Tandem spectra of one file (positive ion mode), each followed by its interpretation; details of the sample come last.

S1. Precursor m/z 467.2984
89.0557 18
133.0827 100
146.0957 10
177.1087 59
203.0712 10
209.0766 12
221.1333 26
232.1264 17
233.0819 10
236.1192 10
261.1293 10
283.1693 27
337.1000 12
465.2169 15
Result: Tentative composition C26H43O7+. A better scan would help confirm this. Much of the strong signal is not assigned to this ion. Observed at 3.9 min.

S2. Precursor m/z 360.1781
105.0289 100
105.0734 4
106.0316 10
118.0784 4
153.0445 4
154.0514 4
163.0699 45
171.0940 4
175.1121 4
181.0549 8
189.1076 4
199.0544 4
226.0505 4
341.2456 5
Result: The ion is C20H26NO5+. A better scan would help confirm this. Much of the strong signal is not assigned to this ion. Observed at 3.9 min.

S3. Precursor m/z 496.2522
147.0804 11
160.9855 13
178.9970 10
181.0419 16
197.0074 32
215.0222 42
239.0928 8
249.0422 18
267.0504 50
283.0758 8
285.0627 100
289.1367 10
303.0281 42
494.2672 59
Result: The ion is C25H38NO9+. A better scan would help confirm this. Observed at 4.0 min.

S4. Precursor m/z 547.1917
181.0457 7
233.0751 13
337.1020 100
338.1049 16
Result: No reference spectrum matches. Candidate ion formulas, none certain: C23H35N2O11S+ (score 0.09, explains 100%). Observed at 4.0 min.

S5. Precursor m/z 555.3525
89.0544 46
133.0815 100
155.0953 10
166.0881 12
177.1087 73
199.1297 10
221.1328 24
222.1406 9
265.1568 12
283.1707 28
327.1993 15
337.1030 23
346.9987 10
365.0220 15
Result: Tentative composition C30H51O9+. A better scan would help confirm this. Much of the strong signal is not assigned to this ion. Observed at 4.1 min.

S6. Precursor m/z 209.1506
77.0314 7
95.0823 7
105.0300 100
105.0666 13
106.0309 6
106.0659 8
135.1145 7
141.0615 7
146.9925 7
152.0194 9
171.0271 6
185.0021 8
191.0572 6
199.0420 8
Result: Tentative composition C11H22NaO2+. Observed at 4.2 min.
Chance of each structure for C11H22O2 [M+Na]+: 0.19 Isopentyl hexanoate, CCCCCC(=O)OCCC(C)C | 0.07 Methyl decanoate, CCCCCCCCCC(=O)OC | 0.06 Butyl heptanoate, CCCCCCC(=O)OCCCC | 0.05 Heptyl butyrate, CCCCCCCOC(=O)CCC | 0.05 Pentyl hexanoate, CCCCCOC(=O)CCCCC | 0.58 something else

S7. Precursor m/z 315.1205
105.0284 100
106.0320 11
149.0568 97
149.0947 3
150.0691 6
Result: The ion is C18H19O5+. A better scan would help confirm this. Much of the strong signal is not assigned to this ion. Observed at 4.3 min.

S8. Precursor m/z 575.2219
133.0827 7
233.0692 4
261.1087 7 C13H18NaO4+
263.1176 4
337.1022 28 C18H18NaO5+
338.1041 10
365.1343 100 C20H22NaO5+
366.1397 15
373.2034 3
Result: C31H36NaO9+; most likely C31H36O9 as [M+Na]+. No structure assigned. Observed at 4.3 min.

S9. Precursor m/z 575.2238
261.1064 29
262.1074 4
337.1021 100 C18H18NaO5+
338.1042 22
365.1312 7
Result: Tentative composition C31H36NaO9+. Observed at 4.7 min.

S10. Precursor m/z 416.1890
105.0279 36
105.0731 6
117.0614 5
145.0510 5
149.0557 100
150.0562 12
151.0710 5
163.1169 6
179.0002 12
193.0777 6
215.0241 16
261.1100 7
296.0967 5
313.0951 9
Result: Tentative composition C19H30NO9+. A better scan would help confirm this. Much of the strong signal is not assigned to this ion. Observed at 4.8 min.

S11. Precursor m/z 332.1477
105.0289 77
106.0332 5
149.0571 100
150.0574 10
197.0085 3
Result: The ion is C18H22NO5+. A better scan would help confirm this. Much of the strong signal is not assigned to this ion. Observed at 4.8 min.

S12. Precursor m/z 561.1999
160.9895 17
178.9988 16
197.0071 21
215.0197 52
255.0542 9
261.1075 21
262.1082 11 C11H17FNO5+
295.0834 30
313.0941 45
314.0999 13
323.0768 100
324.0811 22
341.0900 45
342.0921 12
Result: C29H29F4N2O5+; most likely C29H28F4N2O5 as [M+H]+. No structure assigned. A better scan would help confirm this. Observed at 4.9 min.
Chance of each structure for C29H28F4N2O5 [M+H]+: 0.21 COCCCOC(=O)Cc1ccc(C)cc1OCc1cc(-c2ccnc(CN)c2F)c2occ(C(F)(F)F)c2c1 | 0.79 something else

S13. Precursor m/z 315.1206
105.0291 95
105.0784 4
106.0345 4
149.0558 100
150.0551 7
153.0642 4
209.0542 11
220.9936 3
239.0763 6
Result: The ion is C18H19O5+. A better scan would help confirm this. Much of the strong signal is not assigned to this ion. Observed at 4.9 min.

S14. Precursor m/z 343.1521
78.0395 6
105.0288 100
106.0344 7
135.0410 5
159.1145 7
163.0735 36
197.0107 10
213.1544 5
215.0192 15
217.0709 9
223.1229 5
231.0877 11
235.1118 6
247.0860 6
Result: The ion is C20H23O5+. Much of the strong signal is not assigned to this ion. Observed at 4.9 min.

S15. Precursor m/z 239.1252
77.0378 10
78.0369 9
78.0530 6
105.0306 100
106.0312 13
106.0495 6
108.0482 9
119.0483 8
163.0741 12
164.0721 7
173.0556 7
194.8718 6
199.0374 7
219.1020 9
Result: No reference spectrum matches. No confident formula. Fragments with one fitting formula: 106.0495 C3H8NO3+, 77.0378 C6H5+. Observed at 5.0 min.

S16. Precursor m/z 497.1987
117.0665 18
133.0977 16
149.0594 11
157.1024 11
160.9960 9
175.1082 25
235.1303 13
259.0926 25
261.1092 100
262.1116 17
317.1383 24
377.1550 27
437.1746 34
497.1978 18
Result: Reads as metal adduct ion. Observed at 5.0 min.

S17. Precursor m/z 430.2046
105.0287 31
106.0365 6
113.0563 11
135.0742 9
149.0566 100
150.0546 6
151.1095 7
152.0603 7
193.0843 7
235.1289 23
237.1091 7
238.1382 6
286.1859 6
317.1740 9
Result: Tentative composition C20H32NO9+. A better scan would help confirm this. Much of the strong signal is not assigned to this ion. Observed at 5.0 min.

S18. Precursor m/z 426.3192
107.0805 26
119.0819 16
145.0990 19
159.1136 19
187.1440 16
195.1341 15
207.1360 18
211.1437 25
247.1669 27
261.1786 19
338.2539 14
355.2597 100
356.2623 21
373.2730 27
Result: The ion is C24H44NO5+. Much of the strong signal is not assigned to this ion. Observed at 5.1 min.

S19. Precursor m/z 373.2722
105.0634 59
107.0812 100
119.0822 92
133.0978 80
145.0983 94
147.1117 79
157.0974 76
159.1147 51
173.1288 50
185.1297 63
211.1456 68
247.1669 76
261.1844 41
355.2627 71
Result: The ion is C24H37O3+. Much of the strong signal is not assigned to this ion. Observed at 5.1 min.

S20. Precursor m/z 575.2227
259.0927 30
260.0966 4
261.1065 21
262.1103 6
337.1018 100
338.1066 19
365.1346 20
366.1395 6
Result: Tentative composition C31H36NaO9+. Observed at 5.1 min.

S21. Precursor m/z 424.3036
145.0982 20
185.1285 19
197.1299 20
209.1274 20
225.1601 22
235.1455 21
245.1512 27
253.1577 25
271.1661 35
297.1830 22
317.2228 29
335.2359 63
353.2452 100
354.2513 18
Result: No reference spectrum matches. No confident formula. Observed at 5.1 min.

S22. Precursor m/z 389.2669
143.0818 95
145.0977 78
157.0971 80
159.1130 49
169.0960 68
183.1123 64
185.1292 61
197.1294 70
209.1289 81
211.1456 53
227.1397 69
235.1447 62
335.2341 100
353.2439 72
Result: The ion is C24H37O4+. A better scan would help confirm this. Much of the strong signal is not assigned to this ion. Observed at 5.1 min.

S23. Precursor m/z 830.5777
335.2350 17 C24H31O+
353.2443 83
354.2499 16
371.2562 52 C24H35O3+
387.2484 9
389.2666 100 C24H37O4+
390.2701 21
407.2797 53 C24H39O5+
408.2818 10
422.2868 26
424.3061 43 C24H42NO5+
425.3048 18 C28H41O3+
427.2424 18 C33H31+
429.2595 28
Result: Tentative composition C48H80NO10+. Another ion of the same compound would help confirm this. Observed at 5.2 min.

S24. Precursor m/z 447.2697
149.0578 9 C7H10NaO2+
155.0863 7
205.0830 7 C10H14NaO3+
253.1909 7
261.1065 16
274.1267 8
280.1253 7
353.2401 11
379.1536 9
429.2596 100 C24H38NaO5+ (loss of H2O)
430.2660 21 C24H39NaO5+•
431.2737 7
445.2752 8
447.2681 37 precursor
Result: C24H40NaO6+; most likely C24H40O6 as [M+Na]+. No structure assigned. Observed at 5.2 min.

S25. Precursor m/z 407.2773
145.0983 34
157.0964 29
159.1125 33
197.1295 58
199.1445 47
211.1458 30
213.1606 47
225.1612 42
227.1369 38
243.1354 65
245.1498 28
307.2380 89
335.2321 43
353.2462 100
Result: The ion is C24H39O5+. A better scan would help confirm this. Much of the strong signal is not assigned to this ion. Observed at 5.2 min.

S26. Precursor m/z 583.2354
95.0458 15 C4H8NaO+
143.0847 33 C11H11+
144.0837 9
201.1234 22 C12H18NaO+
267.1544 32
283.1258 19
337.0991 26
403.1710 26 C20H28NaO7+
404.1698 12
463.1859 51
464.2034 17 C24H32O9+•
523.2127 67 C24H36NaO11+ (loss of C2H4O2)
524.2159 18
583.2344 100 precursor
Result: The ion is C26H40NaO13+. A better scan would help confirm this. Observed at 5.2 min.

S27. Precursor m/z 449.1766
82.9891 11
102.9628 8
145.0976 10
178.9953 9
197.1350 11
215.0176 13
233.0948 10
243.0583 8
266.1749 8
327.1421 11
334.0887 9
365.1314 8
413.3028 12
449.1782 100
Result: Tentative composition C21H30NaO9+. A better scan would help confirm this. Observed at 5.3 min.

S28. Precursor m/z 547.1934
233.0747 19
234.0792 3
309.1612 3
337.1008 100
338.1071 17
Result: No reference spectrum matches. Candidate ion formulas, none certain: C23H35N2O11S+ (score 0.20, explains 94%). Observed at 5.3 min.

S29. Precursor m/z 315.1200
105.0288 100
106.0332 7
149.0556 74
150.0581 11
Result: The ion is C18H19O5+. A better scan would help confirm this. Much of the strong signal is not assigned to this ion. Observed at 5.4 min.

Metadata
Organism: Homo sapiens
MS platform: maXis
Study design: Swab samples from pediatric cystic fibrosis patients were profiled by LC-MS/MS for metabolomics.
Method: maXis LC-MS/MS
Clinical group: pediatric cystic fibrosis
Dataset: Pediatric CF samples
